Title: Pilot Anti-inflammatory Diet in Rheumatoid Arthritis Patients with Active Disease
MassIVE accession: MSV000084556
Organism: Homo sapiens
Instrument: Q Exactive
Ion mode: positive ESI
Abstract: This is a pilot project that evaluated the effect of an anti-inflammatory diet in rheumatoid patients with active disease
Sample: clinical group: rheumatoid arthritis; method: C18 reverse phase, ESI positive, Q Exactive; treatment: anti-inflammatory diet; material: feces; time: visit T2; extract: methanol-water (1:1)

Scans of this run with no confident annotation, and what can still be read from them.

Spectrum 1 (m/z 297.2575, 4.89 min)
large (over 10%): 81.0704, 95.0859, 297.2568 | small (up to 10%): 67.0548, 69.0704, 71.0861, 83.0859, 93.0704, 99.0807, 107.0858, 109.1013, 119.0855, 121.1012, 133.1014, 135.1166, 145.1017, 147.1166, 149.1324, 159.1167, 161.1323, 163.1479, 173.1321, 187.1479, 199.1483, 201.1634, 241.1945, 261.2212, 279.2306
The ion is C22H33+. A better scan would help confirm this. (p = 0.92).
Peaks: 297.2568: precursor | 241.1945: C18H25+ | 201.1634: C15H21+ | 199.1483: C15H19+ | 187.1479: C14H19+ | 173.1321: C13H17+ | 163.1479: C12H19+ | 161.1323: C12H17+ | 159.1167: C12H15+ | 149.1324: C11H17+ | 147.1166: C11H15+ | 145.1017: C11H13+ | 135.1166: C10H15+ | 133.1014: C10H13+ | 121.1012: C9H13+ | 119.0855: C9H11+ | 109.1013: C8H13+ | 107.0858: C8H11+ | 95.0859: C7H11+ | 93.0704: C7H9+ | 83.0859: C6H11+ | 81.0704: C6H9+ | 71.0861: C5H11+ | 69.0704: C5H9+ | 67.0548: C5H7+

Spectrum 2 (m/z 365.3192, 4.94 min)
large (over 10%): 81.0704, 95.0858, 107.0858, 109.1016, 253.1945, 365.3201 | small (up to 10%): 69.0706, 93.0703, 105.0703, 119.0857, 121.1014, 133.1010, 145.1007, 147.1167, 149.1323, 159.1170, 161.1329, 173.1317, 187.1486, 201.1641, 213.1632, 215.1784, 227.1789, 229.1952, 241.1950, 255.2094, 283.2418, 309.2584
Ion formula probably C27H41+. (p = 0.89).
Peaks: 365.3201: precursor | 309.2584: C23H33+ | 283.2418: C21H31+ | 253.1945: C19H25+ | 241.1950: C18H25+ | 229.1952: C17H25+ | 227.1789: C17H23+ | 213.1632: C16H21+ | 201.1641: C15H21+ | 187.1486: C14H19+ | 161.1329: C12H17+ | 159.1170: C12H15+ | 149.1323: C11H17+ | 147.1167: C11H15+ | 145.1007: C11H13+ | 133.1010: C10H13+ | 121.1014: C9H13+ | 119.0857: C9H11+ | 109.1016: C8H13+ | 107.0858: C8H11+ | 105.0703: C8H9+ | 95.0858: C7H11+ | 93.0703: C7H9+ | 81.0704: C6H9+ | 69.0706: C5H9+

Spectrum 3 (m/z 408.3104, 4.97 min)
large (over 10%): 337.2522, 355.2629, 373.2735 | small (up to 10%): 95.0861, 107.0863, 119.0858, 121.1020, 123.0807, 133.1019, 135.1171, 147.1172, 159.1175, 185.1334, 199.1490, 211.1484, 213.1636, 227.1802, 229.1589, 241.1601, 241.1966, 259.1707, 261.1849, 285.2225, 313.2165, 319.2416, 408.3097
[M+NH4]+ of C24H38O4; probably 7alpha-hydroxy-3-oxo-5beta-cholan-24-oate, CC(CCC(=O)O)C1CCC2C3C(O)CC4CC(=O)CCC4(C)C3CCC12C or a near isomer. (p = 0.82).
Ranked candidates for C24H38O4 [M+NH4]+: 12alpha-hydroxy-3-oxo-5beta-cholan-24-oate, CC(CCC(=O)O)C1CCC2C3CCC4CC(=O)CCC4(C)C3CC(O)C12C 0.28 | 7alpha-hydroxy-3-oxo-5beta-cholan-24-oate, CC(CCC(=O)O)C1CCC2C3C(O)CC4CC(=O)CCC4(C)C3CCC12C 0.21 | CC(CCC(=O)O)C1CCC2C3CC(=O)C4CC(O)CCC4(C)C3CCC12C 0.03 | something else 0.48
Peaks: 408.3097: precursor | 373.2735: C24H37O3+ | 355.2629: C24H35O2+ | 337.2522: C24H33O+ | 319.2416: C24H31+ | 213.1636: C16H21+ | 107.0863: C8H11+

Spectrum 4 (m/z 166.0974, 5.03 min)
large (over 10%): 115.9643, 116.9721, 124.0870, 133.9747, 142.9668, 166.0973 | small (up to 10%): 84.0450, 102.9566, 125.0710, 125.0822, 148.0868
Likely formula C8H11N3O ([M+H]+, ion C8H12N3O+). A better scan would help confirm this. (p = 0.82).
Ranked candidates for C8H11N3O [M+H]+: N-(2,5-dimethylpyrimidin-4-yl)acetamide, CC(=O)Nc1nc(C)ncc1C (in silico) 0.07 | N-(4,6-dimethylpyrimidin-2-yl)acetamide, CC(=O)Nc1nc(C)cc(C)n1 0.04 | something else 0.89
Peaks: 166.0973: precursor | 125.0710: C6H9N2O+ | 124.0870: C6H10N3+ | 84.0450: C4H6NO+

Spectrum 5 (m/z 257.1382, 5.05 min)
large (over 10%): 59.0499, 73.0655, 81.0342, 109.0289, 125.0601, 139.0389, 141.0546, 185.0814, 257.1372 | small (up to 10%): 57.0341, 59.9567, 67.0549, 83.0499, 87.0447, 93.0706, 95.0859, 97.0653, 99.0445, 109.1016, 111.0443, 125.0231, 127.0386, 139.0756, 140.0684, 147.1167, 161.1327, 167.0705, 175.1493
Formula candidates: C13H21O5+, score 0.89. If right, neutral C13H20O5, [M+H]+. Under C13H21O5+: peaks explained: 185.0814 C9H13O4+, 167.0705 C9H11O3+, 161.1327 C12H17+, 147.1167 C11H15+, 141.0546 C7H9O3+, 139.0756 C8H11O2+, 139.0389 C7H7O3+, 127.0386 C6H7O3+, 125.0601 C7H9O2+, 111.0443 C6H7O2+, 109.1016 C8H13+, 109.0289 C6H5O2+, 99.0445 C5H7O2+, 97.0653 C6H9O+, 95.0859 C7H11+, 93.0706 C7H9+, 87.0447 C4H7O2+, 83.0499 C5H7O+, 81.0342 C5H5O+, 73.0655 C4H9O+, 67.0549 C5H7+, 59.0499 C3H7O+, 57.0341 C3H5O+.

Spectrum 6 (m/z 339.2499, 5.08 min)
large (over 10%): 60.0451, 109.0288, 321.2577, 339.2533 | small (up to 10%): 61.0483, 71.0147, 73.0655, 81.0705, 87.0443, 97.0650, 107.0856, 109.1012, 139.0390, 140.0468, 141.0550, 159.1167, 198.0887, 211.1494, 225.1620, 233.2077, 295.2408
Fragments with one fitting formula: 139.0390 C7H7O3+, 109.1012 C8H13+, 109.0288 C6H5O2+, 107.0856 C8H11+, 97.0650 C6H9O+, 87.0443 C4H7O2+, 81.0705 C6H9+, 73.0655 C4H9O+, 60.0451 C2H6NO+.

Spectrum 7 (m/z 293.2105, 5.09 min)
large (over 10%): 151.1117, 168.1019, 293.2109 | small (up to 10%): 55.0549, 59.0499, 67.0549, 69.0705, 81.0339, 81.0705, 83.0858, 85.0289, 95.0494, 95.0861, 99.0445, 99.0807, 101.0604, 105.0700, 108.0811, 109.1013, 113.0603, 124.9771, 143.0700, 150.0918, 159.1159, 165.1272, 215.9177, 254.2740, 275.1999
The ion is C18H29O3+. (p = 1.00).
Peaks: 293.2109: precursor | 275.1999: C18H27O2+ | 165.1272: C11H17O+ | 151.1117: C10H15O+ | 143.0700: C7H11O3+ | 113.0603: C6H9O2+ | 109.1013: C8H13+ | 105.0700: C8H9+ | 101.0604: C5H9O2+ | 99.0807: C6H11O+ | 99.0445: C5H7O2+ | 95.0861: C7H11+ | 95.0494: C6H7O+ | 85.0289: C4H5O2+ | 83.0858: C6H11+ | 81.0705: C6H9+ | 81.0339: C5H5O+ | 69.0705: C5H9+ | 67.0549: C5H7+ | 59.0499: C3H7O+ | 55.0549: C4H7+

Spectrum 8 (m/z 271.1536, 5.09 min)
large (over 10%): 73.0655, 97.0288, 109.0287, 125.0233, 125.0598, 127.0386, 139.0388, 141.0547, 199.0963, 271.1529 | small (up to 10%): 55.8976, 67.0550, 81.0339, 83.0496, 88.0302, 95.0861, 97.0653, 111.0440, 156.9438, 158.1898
Ion formula probably C14H23O5+. The call may need more than this one scan. (p = 0.71).
Peaks: 271.1529: precursor | 199.0963: C10H15O4+ | 141.0547: C7H9O3+ | 139.0388: C7H7O3+ | 127.0386: C6H7O3+ | 125.0598: C7H9O2+ | 125.0233: C6H5O3+ | 111.0440: C6H7O2+ | 109.0287: C6H5O2+ | 97.0653: C6H9O+ | 97.0288: C5H5O2+ | 95.0861: C7H11+ | 83.0496: C5H7O+ | 81.0339: C5H5O+ | 73.0655: C4H9O+ | 67.0550: C5H7+

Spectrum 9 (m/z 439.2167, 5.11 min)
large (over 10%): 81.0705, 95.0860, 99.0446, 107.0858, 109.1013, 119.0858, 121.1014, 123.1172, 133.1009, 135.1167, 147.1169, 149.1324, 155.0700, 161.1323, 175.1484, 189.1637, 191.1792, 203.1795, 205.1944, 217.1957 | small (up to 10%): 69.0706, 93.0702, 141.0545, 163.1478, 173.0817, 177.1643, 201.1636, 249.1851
Formula candidates: C19H35O11+, score 0.89. If right, neutral C19H34O11, [M+H]+. Under C19H35O11+: fragments: 249.1851 C16H25O2+, 217.1957 C16H25+, 205.1944 C15H25+, 203.1795 C15H23+, 201.1636 C15H21+, 191.1792 C14H23+, 189.1637 C14H21+, 177.1643 C13H21+, 175.1484 C13H19+, 173.0817 C8H13O4+, 163.1478 C12H19+, 161.1323 C12H17+, 155.0700 C8H11O3+, 149.1324 C11H17+, 147.1169 C11H15+, 141.0545 C7H9O3+, 135.1167 C10H15+, 133.1009 C10H13+, 123.1172 C9H15+, 121.1014 C9H13+, 119.0858 C9H11+, 109.1013 C8H13+, 107.0858 C8H11+, 99.0446 C5H7O2+, 95.0860 C7H11+, 93.0702 C7H9+, 81.0705 C6H9+, 69.0706 C5H9+.

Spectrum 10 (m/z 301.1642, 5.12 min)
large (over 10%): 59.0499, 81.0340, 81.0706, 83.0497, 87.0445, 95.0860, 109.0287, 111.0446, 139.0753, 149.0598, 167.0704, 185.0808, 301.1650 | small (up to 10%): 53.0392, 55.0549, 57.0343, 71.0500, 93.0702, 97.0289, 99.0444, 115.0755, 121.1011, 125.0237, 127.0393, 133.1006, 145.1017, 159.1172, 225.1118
Likely formula C15H24O6 ([M+H]+, ion C15H25O6+). (p = 0.79).
Ranked candidates for C15H24O6 [M+H]+: CC1(C)OC2C3OC(C)(C)OC3C3OC(C)(C)OC3C2O1 0.14 | C=CCOCC1OC2OC(C)(C)OC2C2OC(C)(C)OC12 0.04 | something else 0.82
Peaks: 301.1650: precursor | 225.1118: C12H17O4+ | 185.0808: C9H13O4+ | 167.0704: C9H11O3+ | 159.1172: C12H15+ | 149.0598: C9H9O2+ | 145.1017: C11H13+ | 139.0753: C8H11O2+ | 133.1006: C10H13+ | 127.0393: C6H7O3+ | 125.0237: C6H5O3+ | 121.1011: C9H13+ | 115.0755: C6H11O2+ | 111.0446: C6H7O2+ | 109.0287: C6H5O2+ | 99.0444: C5H7O2+ | 97.0289: C5H5O2+ | 95.0860: C7H11+ | 93.0702: C7H9+ | 87.0445: C4H7O2+ | 83.0497: C5H7O+ | 81.0706: C6H9+ | 81.0340: C5H5O+ | 71.0500: C4H7O+ | 59.0499: C3H7O+ | 57.0343: C3H5O+ | 55.0549: C4H7+ | 53.0392: C4H5+

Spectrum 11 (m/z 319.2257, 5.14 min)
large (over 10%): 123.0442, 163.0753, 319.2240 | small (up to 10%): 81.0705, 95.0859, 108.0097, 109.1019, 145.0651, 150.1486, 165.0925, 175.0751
Ion formula probably C20H31O3+. (p = 0.65).
Peaks: 319.2240: precursor | 175.0751: C11H11O2+ | 163.0753: C10H11O2+ | 145.0651: C10H9O+ | 123.0442: C7H7O2+ | 109.1019: C8H13+ | 95.0859: C7H11+ | 81.0705: C6H9+

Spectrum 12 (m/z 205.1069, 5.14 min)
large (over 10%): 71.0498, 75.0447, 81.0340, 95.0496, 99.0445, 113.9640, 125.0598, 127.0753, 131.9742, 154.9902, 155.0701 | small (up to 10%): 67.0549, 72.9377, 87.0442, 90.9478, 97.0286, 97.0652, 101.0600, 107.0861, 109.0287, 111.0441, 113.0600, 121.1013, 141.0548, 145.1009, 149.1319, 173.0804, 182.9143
The ion is C9H17O5+. (p = 0.99).
Peaks: 173.0804: C8H13O4+ | 155.0701: C8H11O3+ | 141.0548: C7H9O3+ | 127.0753: C7H11O2+ | 125.0598: C7H9O2+ | 113.0600: C6H9O2+ | 111.0441: C6H7O2+ | 109.0287: C6H5O2+ | 107.0861: C8H11+ | 99.0445: C5H7O2+ | 97.0652: C6H9O+ | 97.0286: C5H5O2+ | 95.0496: C6H7O+ | 87.0442: C4H7O2+ | 81.0340: C5H5O+ | 75.0447: C3H7O2+ | 71.0498: C4H7O+ | 67.0549: C5H7+

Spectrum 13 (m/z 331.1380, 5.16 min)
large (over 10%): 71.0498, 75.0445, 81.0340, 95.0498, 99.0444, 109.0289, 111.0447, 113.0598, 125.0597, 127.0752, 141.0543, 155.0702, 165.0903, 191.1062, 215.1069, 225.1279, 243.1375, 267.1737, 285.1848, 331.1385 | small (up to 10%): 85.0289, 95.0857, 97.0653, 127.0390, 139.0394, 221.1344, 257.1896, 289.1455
Ion formula probably C15H23O8+. (p = 0.59).
Peaks: 331.1385: precursor | 215.1069: C14H15O2+ | 191.1062: C12H15O2+ | 165.0903: C10H13O2+ | 155.0702: C8H11O3+ | 141.0543: C7H9O3+ | 139.0394: C7H7O3+ | 127.0752: C7H11O2+ | 127.0390: C6H7O3+ | 125.0597: C7H9O2+ | 113.0598: C6H9O2+ | 111.0447: C6H7O2+ | 109.0289: C6H5O2+ | 99.0444: C5H7O2+ | 97.0653: C6H9O+ | 95.0857: C7H11+ | 95.0498: C6H7O+ | 85.0289: C4H5O2+ | 81.0340: C5H5O+ | 75.0445: C3H7O2+ | 71.0498: C4H7O+

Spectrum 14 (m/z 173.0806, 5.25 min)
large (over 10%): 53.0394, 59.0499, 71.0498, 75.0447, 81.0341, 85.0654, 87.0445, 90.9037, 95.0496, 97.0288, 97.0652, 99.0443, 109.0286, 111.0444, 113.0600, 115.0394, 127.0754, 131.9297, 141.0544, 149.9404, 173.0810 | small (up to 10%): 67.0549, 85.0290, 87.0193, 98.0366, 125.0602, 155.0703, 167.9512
The ion is C8H13O4+. (p = 1.00).
Peaks: 173.0810: precursor | 155.0703: C8H11O3+ | 141.0544: C7H9O3+ | 127.0754: C7H11O2+ | 125.0602: C7H9O2+ | 115.0394: C5H7O3+ | 113.0600: C6H9O2+ | 111.0444: C6H7O2+ | 109.0286: C6H5O2+ | 99.0443: C5H7O2+ | 97.0652: C6H9O+ | 97.0288: C5H5O2+ | 95.0496: C6H7O+ | 87.0445: C4H7O2+ | 85.0654: C5H9O+ | 85.0290: C4H5O2+ | 81.0341: C5H5O+ | 75.0447: C3H7O2+ | 71.0498: C4H7O+ | 67.0549: C5H7+ | 59.0499: C3H7O+ | 53.0394: C4H5+

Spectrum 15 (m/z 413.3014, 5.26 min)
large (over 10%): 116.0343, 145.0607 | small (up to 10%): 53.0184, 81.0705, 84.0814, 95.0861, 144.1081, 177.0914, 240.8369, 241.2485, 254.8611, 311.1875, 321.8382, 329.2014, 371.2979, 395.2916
Formula candidates: C22H41N2O5+, score 0.63. If right, neutral C22H40N2O5, [M+H]+. Under C22H41N2O5+: fragment formulas: 395.2916 C22H39N2O4+, 177.0914 C11H13O2+, 145.0607 C5H9N2O3+, 116.0343 C4H6NO3+, 95.0861 C7H11+, 84.0814 C5H10N+, 81.0705 C6H9+.

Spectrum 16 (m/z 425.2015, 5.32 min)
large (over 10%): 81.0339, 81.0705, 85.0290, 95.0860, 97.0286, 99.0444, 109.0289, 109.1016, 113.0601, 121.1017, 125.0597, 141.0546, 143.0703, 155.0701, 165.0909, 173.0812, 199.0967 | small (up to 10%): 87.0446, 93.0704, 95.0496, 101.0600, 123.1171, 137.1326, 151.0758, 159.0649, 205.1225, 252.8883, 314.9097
Formula candidates: C18H33O11+, score 0.89. If right, neutral C18H32O11, [M+H]+. Under C18H33O11+: main product ions: 205.1225 C13H17O2+, 199.0967 C10H15O4+, 173.0812 C8H13O4+, 165.0909 C10H13O2+, 159.0649 C7H11O4+, 155.0701 C8H11O3+, 151.0758 C9H11O2+, 143.0703 C7H11O3+, 141.0546 C7H9O3+, 137.1326 C10H17+, 125.0597 C7H9O2+, 123.1171 C9H15+, 121.1017 C9H13+, 113.0601 C6H9O2+, 109.1016 C8H13+, 109.0289 C6H5O2+, 101.0600 C5H9O2+, 99.0444 C5H7O2+, 97.0286 C5H5O2+, 95.0860 C7H11+, 95.0496 C6H7O+, 93.0704 C7H9+, 87.0446 C4H7O2+, 85.0290 C4H5O2+, 81.0705 C6H9+, 81.0339 C5H5O+.

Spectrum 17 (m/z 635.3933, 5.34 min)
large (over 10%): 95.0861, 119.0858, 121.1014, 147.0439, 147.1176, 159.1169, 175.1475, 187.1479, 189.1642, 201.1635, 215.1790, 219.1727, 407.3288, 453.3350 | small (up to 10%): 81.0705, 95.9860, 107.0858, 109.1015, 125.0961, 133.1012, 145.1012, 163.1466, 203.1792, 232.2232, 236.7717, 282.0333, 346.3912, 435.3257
[M+H]+ of C39H54O7; a weak lead is 3-O-Coumaroylarjunolic acid, CC1(C)CCC2(C(=O)O)CCC3(C)C(=CCC4C5(C)CC(O)C(OC(=O)C=Cc6ccc(O)cc6)C(C)(CO)C5CCC43C)C2C1 or something close to it. (p = 0.50).
Ranked candidates for C39H54O7 [M+H]+: 3-O-trans-p-coumaroyltormentic acid, CC1CCC2(C(=O)O)CCC3(C)C(=CCC4C5(C)CC(O)C(OC(=O)C=Cc6ccc(O)cc6)C(C)(C)C5CCC43C)C2C1(C)O 0.17 | 3-O-Coumaroylarjunolic acid, CC1(C)CCC2(C(=O)O)CCC3(C)C(=CCC4C5(C)CC(O)C(OC(=O)C=Cc6ccc(O)cc6)C(C)(CO)C5CCC43C)C2C1 0.04 | CC1(C)CCC2(C(=O)O)CCC3(C)C(=CCC4C5(C)CC(O)C(O)C(C)(COC(=O)C=Cc6ccc(O)cc6)C5CCC43C)C2C1 0.04 | 3-O-Coumaroylasiatic acid, CC1CCC2(C(=O)O)CCC3(C)C(=CCC4C5(C)CC(O)C(OC(=O)C=Cc6ccc(O)cc6)C(C)(CO)C5CCC43C)C2C1C 0.03 | something else 0.72
Peaks: 453.3350: C30H45O3+ | 435.3257: C30H43O2+ | 215.1790: C16H23+ | 203.1792: C15H23+ | 201.1635: C15H21+ | 189.1642: C14H21+ | 187.1479: C14H19+ | 175.1475: C13H19+ | 159.1169: C12H15+ | 147.1176: C11H15+ | 147.0439: C9H7O2+ | 145.1012: C11H13+ | 133.1012: C10H13+ | 125.0961: C8H13O+ | 121.1014: C9H13+ | 119.0858: C9H11+ | 109.1015: C8H13+ | 107.0858: C8H11+ | 95.0861: C7H11+ | 81.0705: C6H9+

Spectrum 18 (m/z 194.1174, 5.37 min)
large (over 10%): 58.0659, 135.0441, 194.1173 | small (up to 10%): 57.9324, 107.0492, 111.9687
[M]+ of C11H16NO2; best candidate, uncertain: (4-carboxyphenyl)methyl-trimethylazanium, C[N+](C)(C)Cc1ccc(C(=O)O)cc1. (p = 0.58).
Ranked candidates for C11H16NO2 [M]+: (4-carboxyphenyl)methyl-trimethylazanium, C[N+](C)(C)Cc1ccc(C(=O)O)cc1 0.58 | (3-carboxyphenyl)methyl-trimethylazanium, C[N+](C)(C)Cc1cccc(C(=O)O)c1 0.06 | something else 0.36
Peaks: 194.1173: precursor | 135.0441: C8H7O2+ | 107.0492: C7H7O+ | 58.0659: C3H8N+

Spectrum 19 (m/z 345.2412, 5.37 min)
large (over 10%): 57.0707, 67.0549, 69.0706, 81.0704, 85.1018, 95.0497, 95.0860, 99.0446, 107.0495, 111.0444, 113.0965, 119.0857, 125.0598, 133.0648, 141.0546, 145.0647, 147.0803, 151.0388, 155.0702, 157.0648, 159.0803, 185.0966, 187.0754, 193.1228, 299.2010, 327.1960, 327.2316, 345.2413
Ion formula probably C22H33O3+. A better scan would help confirm this. (p = 0.54).
Peaks: 345.2413: precursor | 327.2316: C22H31O2+ | 299.2010: C20H27O2+ | 193.1228: C12H17O2+ | 187.0754: C12H11O2+ | 185.0966: C13H13O+ | 159.0803: C11H11O+ | 157.0648: C11H9O+ | 155.0702: C8H11O3+ | 151.0388: C8H7O3+ | 147.0803: C10H11O+ | 145.0647: C10H9O+ | 141.0546: C7H9O3+ | 133.0648: C9H9O+ | 125.0598: C7H9O2+ | 119.0857: C9H11+ | 113.0965: C7H13O+ | 111.0444: C6H7O2+ | 107.0495: C7H7O+ | 99.0446: C5H7O2+ | 95.0860: C7H11+ | 95.0497: C6H7O+ | 85.1018: C6H13+ | 81.0704: C6H9+ | 69.0706: C5H9+ | 67.0549: C5H7+ | 57.0707: C4H9+
